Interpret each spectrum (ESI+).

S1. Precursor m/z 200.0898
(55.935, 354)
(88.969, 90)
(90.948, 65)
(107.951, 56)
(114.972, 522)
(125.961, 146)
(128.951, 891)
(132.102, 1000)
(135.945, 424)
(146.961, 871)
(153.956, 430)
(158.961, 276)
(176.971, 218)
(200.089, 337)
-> Reads as inorganic or metal-containing ion. Confidence 0.80. RT = 66.1 min

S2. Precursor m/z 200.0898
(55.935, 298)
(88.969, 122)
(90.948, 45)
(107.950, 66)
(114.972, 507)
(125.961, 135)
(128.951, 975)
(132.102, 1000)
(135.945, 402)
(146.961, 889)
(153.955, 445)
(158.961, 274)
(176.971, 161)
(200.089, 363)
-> Reads as inorganic or metal-containing ion. Confidence 0.80. RT = 66.9 min

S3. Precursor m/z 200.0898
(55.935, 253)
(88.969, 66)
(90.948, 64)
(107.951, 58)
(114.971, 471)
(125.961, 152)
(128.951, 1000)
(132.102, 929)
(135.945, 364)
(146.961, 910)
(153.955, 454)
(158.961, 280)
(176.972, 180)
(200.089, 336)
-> Reads as inorganic or metal-containing ion. Confidence 0.80. RT = 68.3 min

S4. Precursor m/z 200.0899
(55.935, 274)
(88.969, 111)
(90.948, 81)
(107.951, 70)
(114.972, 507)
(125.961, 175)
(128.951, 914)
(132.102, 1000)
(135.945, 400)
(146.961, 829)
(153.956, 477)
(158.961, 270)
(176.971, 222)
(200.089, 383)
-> Reads as inorganic or metal-containing ion. Confidence 0.80. RT = 69.1 min

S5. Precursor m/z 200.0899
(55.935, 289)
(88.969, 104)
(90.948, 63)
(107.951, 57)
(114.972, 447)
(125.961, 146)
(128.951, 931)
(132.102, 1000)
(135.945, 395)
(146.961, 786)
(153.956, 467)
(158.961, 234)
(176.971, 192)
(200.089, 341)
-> Reads as inorganic or metal-containing ion. Confidence 0.80. RT = 69.8 min

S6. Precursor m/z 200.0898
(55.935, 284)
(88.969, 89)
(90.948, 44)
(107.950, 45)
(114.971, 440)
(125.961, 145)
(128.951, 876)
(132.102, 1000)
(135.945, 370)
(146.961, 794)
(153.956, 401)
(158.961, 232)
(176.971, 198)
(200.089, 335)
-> Reads as inorganic or metal-containing ion. Confidence 0.80. RT = 70.5 min

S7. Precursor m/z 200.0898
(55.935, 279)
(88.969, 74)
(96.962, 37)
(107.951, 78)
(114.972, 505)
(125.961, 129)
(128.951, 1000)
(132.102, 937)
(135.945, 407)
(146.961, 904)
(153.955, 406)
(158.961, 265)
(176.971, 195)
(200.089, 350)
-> Reads as inorganic or metal-containing ion. Confidence 0.80. RT = 71.6 min

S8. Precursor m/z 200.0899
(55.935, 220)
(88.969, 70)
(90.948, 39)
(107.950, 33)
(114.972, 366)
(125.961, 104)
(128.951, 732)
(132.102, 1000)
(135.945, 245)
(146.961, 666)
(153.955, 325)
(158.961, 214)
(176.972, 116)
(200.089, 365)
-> Reads as inorganic or metal-containing ion. Confidence 0.80. RT = 72.8 min

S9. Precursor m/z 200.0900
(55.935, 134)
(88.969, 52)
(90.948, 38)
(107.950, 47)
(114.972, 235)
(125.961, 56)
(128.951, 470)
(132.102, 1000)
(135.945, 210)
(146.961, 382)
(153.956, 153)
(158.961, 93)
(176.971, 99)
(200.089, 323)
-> Reads as inorganic or metal-containing ion. Confidence 0.80. RT = 74.2 min

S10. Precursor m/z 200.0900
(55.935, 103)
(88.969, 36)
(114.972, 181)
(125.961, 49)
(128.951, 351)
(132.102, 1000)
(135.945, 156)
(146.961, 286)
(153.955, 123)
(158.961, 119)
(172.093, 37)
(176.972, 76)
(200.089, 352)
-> Reads as inorganic or metal-containing ion. Confidence 0.80. RT = 74.7 min

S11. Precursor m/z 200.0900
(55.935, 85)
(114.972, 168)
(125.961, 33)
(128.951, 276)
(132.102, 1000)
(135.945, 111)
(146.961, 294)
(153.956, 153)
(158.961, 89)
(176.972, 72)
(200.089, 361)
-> Reads as inorganic or metal-containing ion. Confidence 0.80. RT = 75.1 min

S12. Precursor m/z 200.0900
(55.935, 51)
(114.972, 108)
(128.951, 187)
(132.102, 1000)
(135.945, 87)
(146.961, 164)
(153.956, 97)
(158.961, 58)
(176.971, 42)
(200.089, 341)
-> Reads as inorganic or metal-containing ion. This scan alone may not settle the call. Confidence 0.77. RT = 75.8 min

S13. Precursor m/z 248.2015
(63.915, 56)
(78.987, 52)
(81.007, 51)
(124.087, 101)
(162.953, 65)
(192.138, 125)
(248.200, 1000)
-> Ion formula probably C16H26NO+. Confidence 0.73. RT = 76.3 min.
Peak formulas, by exact mass: 192.138 = C12H18NO+; 248.200 = C16H26NO+ precursor

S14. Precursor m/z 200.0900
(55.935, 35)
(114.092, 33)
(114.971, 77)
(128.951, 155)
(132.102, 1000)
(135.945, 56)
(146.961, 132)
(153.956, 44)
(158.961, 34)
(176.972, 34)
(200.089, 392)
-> Reads as inorganic or metal-containing ion. This scan alone may not settle the call. Confidence 0.77. RT = 76.7 min

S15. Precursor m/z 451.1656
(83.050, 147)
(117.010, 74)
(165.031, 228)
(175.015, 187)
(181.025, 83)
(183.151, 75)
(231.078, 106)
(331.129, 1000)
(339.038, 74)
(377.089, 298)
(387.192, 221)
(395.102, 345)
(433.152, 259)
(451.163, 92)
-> Candidate ion formulas, none certain: C21H28N2O7P+ 0.20. Neutral losses: H2O to 433.152, C4H8 to 395.102. RT = 77.5 min

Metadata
Organism or sample type: Streptomyces coelicolor
Acquired on: Diones UltiMate 3000
Preparation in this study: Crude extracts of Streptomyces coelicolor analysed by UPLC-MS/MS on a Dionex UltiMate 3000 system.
Data set: Streptomyces data August 2019
Keywords: Streptomyces
